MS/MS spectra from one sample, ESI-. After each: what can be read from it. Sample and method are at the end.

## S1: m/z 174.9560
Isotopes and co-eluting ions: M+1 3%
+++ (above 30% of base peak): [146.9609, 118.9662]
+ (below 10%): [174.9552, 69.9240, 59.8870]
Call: Reads as inorganic or metal-containing ion. Retention time: 11.3 min. Collision energy 57.

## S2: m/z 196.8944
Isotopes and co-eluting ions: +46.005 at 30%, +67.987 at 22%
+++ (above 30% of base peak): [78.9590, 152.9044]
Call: Reads as inorganic or metal-containing ion. A better scan would help confirm this. Retention time: 11.3 min. Collision energy 57.

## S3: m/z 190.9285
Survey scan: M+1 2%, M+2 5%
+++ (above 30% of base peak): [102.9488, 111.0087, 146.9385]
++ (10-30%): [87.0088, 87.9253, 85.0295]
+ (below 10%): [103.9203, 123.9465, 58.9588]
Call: Reads as inorganic or metal-containing ion. Retention time: 11.3 min. Collision energy 57.

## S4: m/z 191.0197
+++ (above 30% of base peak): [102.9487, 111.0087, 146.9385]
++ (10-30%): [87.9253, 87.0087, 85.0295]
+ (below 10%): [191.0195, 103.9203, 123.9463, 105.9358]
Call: Assigned ions: 111.0087 C5H3O3-, 87.0087 C3H3O3-, 85.0295 C4H5O2-. Composition C6H7O7-; not identified further. Much of the strong signal is not assigned to this ion. The spectrum may be mixed. Retention time: 11.3 min. Collision energy 57.

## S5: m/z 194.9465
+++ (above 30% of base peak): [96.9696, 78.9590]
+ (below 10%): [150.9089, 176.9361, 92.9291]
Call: Reads as inorganic or metal-containing ion. Retention time: 11.3 min. Collision energy 57.

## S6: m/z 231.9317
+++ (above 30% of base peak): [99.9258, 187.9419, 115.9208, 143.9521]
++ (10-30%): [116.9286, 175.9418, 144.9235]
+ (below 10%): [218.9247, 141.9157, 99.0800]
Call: Reads as inorganic or metal-containing ion. Retention time: 11.3 min. Collision energy 57.

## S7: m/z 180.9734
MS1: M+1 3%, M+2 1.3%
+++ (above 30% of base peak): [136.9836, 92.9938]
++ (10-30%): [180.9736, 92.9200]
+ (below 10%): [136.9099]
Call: Reads as inorganic or metal-containing ion. Retention time: 11.3 min. Collision energy 57.

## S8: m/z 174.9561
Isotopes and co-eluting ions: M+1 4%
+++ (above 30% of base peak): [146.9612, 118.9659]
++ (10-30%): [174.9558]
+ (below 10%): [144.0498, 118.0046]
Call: Reads as inorganic or metal-containing ion. Retention time: 11.4 min. Collision energy 57.

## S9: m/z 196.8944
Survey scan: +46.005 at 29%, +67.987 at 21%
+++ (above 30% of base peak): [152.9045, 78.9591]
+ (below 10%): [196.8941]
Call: Reads as inorganic or metal-containing ion. Retention time: 11.4 min. Collision energy 57.

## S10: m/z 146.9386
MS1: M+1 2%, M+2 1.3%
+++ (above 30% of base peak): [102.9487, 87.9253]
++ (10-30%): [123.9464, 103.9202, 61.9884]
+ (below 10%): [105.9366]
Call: Reads as inorganic or metal-containing ion. Retention time: 11.4 min. Collision energy 57.

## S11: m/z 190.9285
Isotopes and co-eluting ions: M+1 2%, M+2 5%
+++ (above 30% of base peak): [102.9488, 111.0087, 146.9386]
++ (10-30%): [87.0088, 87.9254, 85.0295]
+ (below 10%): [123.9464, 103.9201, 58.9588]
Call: Reads as inorganic or metal-containing ion. Retention time: 11.4 min. Collision energy 57.

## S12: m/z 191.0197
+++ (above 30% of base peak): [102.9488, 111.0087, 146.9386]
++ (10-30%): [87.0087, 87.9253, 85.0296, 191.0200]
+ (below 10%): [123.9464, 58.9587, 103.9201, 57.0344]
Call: Main product ions: 111.0087 C5H3O3-, 87.0087 C3H3O3-, 85.0296 C4H5O2-, 57.0344 C3H5O-. Composition C6H7O7-; not identified further. Much of the strong signal is not assigned to this ion. The spectrum may be mixed. Retention time: 11.4 min. Collision energy 57.

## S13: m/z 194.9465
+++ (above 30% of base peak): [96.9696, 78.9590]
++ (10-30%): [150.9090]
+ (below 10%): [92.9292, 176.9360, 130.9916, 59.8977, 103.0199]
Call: Reads as inorganic or metal-containing ion. Retention time: 11.4 min. Collision energy 57.

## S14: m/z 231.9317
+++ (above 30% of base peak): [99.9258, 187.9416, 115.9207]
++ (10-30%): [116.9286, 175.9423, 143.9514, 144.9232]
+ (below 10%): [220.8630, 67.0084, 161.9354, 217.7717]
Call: Reads as inorganic or metal-containing ion. Retention time: 11.4 min. Collision energy 57.

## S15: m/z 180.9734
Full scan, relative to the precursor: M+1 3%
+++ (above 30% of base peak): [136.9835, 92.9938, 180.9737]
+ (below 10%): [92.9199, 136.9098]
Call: Reads as inorganic or metal-containing ion. Retention time: 11.4 min. Collision energy 57.

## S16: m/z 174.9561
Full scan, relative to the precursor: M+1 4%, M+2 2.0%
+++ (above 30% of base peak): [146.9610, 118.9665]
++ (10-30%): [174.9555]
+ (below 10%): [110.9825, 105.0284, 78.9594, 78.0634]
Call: Reads as inorganic or metal-containing ion. Retention time: 11.4 min. Collision energy 57.

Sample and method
Organism or sample type: Homo sapiens
MS platform: Thermo Q Exactive HF hybrid Orbitrap
Study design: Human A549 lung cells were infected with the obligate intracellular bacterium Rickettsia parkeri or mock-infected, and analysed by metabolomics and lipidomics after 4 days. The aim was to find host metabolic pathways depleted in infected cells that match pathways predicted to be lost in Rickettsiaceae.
Material: A549 cells
Time: 4 days
Treatment: mock infection (DMEM only)
Strain: A549
Sample: genotype: Human
Data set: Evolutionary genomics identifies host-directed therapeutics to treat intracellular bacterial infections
